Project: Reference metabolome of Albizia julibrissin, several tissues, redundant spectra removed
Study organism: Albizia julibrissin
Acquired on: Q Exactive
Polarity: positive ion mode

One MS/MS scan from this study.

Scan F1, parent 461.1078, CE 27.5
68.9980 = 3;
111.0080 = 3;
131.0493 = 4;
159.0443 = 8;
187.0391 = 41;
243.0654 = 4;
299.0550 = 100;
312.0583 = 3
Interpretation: Ion C22H21O11+, likely [M+H]+ of C22H20O11; structure open. Confidence 0.74.
Peak formulas, by exact mass: 159.0443: C10H7O2+; 187.0391: C11H7O3+; 299.0550: C16H11O6+
